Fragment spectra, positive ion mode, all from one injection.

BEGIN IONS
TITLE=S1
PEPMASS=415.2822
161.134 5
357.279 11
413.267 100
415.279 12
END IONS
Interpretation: The ion is C24H40NaO4+. tR 346 s.

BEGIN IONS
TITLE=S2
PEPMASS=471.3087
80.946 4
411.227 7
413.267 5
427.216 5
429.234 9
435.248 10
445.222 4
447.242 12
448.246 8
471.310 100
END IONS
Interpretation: Tentative composition C27H44NaO5+. This ion alone may not settle the call. tR 354 s.

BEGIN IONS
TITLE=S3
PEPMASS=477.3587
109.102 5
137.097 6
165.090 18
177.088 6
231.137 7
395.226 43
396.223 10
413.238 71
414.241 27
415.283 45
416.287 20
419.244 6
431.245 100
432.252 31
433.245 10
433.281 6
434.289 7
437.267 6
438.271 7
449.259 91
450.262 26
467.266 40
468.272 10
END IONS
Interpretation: Tentative composition C29H49O5+. This ion alone may not settle the call. Some main peaks are unassigned, so the spectrum may be mixed. tR 365 s.

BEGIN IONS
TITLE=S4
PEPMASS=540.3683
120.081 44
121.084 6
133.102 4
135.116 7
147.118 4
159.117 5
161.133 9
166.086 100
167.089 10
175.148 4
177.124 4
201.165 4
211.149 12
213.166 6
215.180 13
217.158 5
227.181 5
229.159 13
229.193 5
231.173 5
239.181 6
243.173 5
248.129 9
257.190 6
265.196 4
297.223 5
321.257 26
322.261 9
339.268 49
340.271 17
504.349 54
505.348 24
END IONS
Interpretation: Main product ions: 504.349 C33H46NO3+, 339.268 C24H35O+, 166.086 C9H12NO2+, 120.081 C8H10N+. [M+H]+ of C33H49NO5, probably Phe-DCA, CC(CCC(=O)NC(Cc1ccccc1)C(=O)O)C1CCC2C3CCC4CC(O)CCC4(C)C3CC(O)C12C. Class: Steroids and steroid derivatives. Confidence 0.72. tR 383 s.
Structure candidates for C33H49NO5 [M+H]+, most likely first: Phe-DCA, CC(CCC(=O)NC(Cc1ccccc1)C(=O)O)C1CCC2C3CCC4CC(O)CCC4(C)C3CC(O)C12C (72%); Phenylalanine conjugated chenodeoxycholic acid, CC(CCC(=O)NC(Cc1ccccc1)C(=O)O)C1CCC2C3C(O)CC4CC(O)CCC4(C)C3CCC12C (4%); something else (24%)

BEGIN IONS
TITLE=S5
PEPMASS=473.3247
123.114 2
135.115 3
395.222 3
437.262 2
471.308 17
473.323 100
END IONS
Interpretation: The ion is C27H46NaO5+. This scan alone may not settle the call. tR 374 s.

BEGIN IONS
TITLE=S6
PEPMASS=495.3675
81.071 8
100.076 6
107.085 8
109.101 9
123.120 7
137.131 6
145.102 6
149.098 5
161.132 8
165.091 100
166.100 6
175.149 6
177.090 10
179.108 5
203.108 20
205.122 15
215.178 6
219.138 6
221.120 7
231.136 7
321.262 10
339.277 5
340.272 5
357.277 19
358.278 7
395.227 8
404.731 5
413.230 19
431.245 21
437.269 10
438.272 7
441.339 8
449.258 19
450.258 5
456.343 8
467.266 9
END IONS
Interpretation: Fragments: 205.122 C13H17O2+, 177.090 C11H13O2+, 165.091 C10H13O2+, 109.101 C8H13+. Tentative composition C29H51O6+. tR 364 s.

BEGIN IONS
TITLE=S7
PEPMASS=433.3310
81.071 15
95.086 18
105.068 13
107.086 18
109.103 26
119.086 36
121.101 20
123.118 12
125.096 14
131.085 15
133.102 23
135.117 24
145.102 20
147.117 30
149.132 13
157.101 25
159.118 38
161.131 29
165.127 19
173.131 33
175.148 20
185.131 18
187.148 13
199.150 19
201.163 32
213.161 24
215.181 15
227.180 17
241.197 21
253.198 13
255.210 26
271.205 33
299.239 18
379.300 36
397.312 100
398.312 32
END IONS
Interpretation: Main product ions: 397.312 C27H41O2+, 159.118 C12H15+. Likely trihydroxycholestanoic acid, CC(CCCC(C)C1CCC2C3C(O)CC4CC(O)CCC4(C)C3CC(O)C12C)C(=O)O or a close isomer (C27H46O5, [M+H-H2O]+). Class: Steroids and steroid derivatives. Confidence 0.80. tR 398 s.
Structure candidates, most likely first: trihydroxycholestanoic acid, CC(CCCC(C)C1CCC2C3C(O)CC4CC(O)CCC4(C)C3CC(O)C12C)C(=O)O as [M+H-H2O]+ (13%); 3beta,7alpha-Dihydroxy-5-cholestenoate, CC(CCCC(C)C1CCC2C3C(O)C=C4CC(O)CCC4(C)C3CCC12C)C(=O)O as [M+H]+ (4%); 3beta,4beta-dihydroxycholest-5-en-26-oate, CC(CCCC(C)C1CCC2C3CC=C4C(O)C(O)CCC4(C)C3CCC12C)C(=O)O as [M+H]+ (4%); something else (79%)

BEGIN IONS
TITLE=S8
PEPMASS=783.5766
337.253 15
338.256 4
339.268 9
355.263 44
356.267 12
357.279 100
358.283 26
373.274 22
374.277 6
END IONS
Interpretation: Fragment formulas: 357.279 C24H37O2+, 355.263 C24H35O2+. Tentatively CC(CCC(=O)O)C1CCC2C3C(O)CC4CC(OC(=O)CCC(C)C5CCC6C7C(O)CC8CC(O)CCC8(C)C7CC(O)C56C)CCC4(C)C3CCC12C or a related isomer (C48H78O8, [M+H]+). Confidence 0.52. tR 368 s.
Structure candidates for C48H78O8 [M+H]+, most likely first: CC(CCC(=O)O)C1CCC2C3C(O)CC4CC(OC(=O)CCC(C)C5CCC6C7C(O)CC8CC(O)CCC8(C)C7CC(O)C56C)CCC4(C)C3CCC12C (38%); CC(CCC(=O)OC1CCC2(C)C(C1)CC(O)C1C2CC(O)C2(C)C(C(C)CCC(=O)O)CCC12)C1CCC2C3CCC4CC(O)CCC4(C)C3CC(O)C12C (10%); CC(CCC(=O)OC1CCC2(C)C(C1)CC(O)C1C2CC(O)C2(C)C(C(C)CCC(=O)O)CCC12)C1CCC2C3C(O)CC4CC(O)CCC4(C)C3CCC12C (7%); something else (45%)

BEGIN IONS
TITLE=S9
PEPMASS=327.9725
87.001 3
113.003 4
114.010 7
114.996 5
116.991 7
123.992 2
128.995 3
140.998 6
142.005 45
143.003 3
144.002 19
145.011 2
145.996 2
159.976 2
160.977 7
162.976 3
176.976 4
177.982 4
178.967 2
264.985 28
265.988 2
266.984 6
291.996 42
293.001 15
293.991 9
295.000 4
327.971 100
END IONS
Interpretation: Peaks explained: 291.996 C9H5ClF6NO+, 264.985 C8H4ClF6O+, 177.982 C6H6Cl2NO+, 144.002 C3H5ClF2NO+, 142.005 C6H5ClNO+, 114.010 C5H5ClN+. C9H6Cl2F6NO+; most likely C9H5Cl2F6NO as [M+H]+. No structure assigned. Confidence 0.88. tR 390 s.
Structure candidates for C9H5Cl2F6NO [M+H]+, most likely first: 2,5-dichloro-4-(1,1,2,3,3,3-hexafluoropropoxy)aniline, Nc1cc(Cl)c(OC(F)(F)C(F)C(F)(F)F)cc1Cl (48%); Nc1c(Cl)cc(OC(F)(F)C(F)C(F)(F)F)cc1Cl (in silico) (3%); something else (49%)

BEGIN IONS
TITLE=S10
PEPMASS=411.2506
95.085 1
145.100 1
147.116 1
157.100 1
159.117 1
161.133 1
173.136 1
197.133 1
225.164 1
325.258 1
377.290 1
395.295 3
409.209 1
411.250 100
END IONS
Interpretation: Main product ions: 225.164 C17H21+, 197.133 C15H17+, 161.133 C12H17+, 159.117 C12H15+, 147.116 C11H15+, 145.100 C11H13+. Tentative composition C24H36NaO4+. Confidence 0.68. tR 351 s.

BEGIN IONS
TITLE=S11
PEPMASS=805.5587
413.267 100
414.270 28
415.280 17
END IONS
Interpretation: Tentatively CC(CCC(=O)O)C1CCC2C3C(O)CC4CC(OC(=O)CCC(C)C5CCC6C7C(O)CC8CC(O)CCC8(C)C7CC(O)C56C)CCC4(C)C3CCC12C or a related isomer (C48H78O8, [M+Na]+). This ion alone may not settle the call. Confidence 0.51. tR 369 s.

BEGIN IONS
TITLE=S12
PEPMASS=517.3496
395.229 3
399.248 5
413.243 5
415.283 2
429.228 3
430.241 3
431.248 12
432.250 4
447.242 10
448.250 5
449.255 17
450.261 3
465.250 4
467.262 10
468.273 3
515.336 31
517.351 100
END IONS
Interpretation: Tentative composition C29H50NaO6+. This scan alone may not settle the call. tR 370 s.

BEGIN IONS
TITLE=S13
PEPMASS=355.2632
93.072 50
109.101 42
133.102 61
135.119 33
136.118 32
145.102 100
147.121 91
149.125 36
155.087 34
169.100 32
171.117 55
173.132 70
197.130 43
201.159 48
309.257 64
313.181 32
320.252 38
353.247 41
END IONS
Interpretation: Peaks explained: 309.257 C23H33+, 173.132 C13H17+, 145.102 C11H13+. The ion is C24H35O2+. May be an in-source fragment. tR 350 s.

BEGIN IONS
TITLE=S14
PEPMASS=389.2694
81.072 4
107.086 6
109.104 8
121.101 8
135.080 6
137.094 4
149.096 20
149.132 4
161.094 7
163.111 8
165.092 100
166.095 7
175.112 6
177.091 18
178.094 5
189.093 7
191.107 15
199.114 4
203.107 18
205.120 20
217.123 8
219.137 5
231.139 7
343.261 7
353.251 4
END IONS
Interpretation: Main product ions: 177.091 C11H13O2+, 165.092 C10H13O2+, 149.096 C10H13O+. C24H37O4+; most likely C24H36O4 as [M+H]+. No structure assigned. Confidence 0.87. tR 404 s.
Structure candidates for C24H36O4 [M+H]+, most likely first: CC(=CCCC(C)CCCC1(C)CCc2c(C)c(O)c(C)c(C)c2O1)C(=O)O (in silico) (15%); CCCCCCCC=CC1(C)CCc2c(C)c(OCC(=O)O)c(C)c(C)c2O1 (9%); something else (76%)

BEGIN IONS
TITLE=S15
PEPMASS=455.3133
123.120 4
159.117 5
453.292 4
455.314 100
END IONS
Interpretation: Tentative composition C27H44NaO4+. tR 398 s.

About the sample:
Species: Acinonyx jubatus
Instrument: maXis
Method: C18 UHPLC, maXis Q-TOF, positive mode
Treatment: diet transition phase 1
Material: feces
Extract: 50% methanol
Title: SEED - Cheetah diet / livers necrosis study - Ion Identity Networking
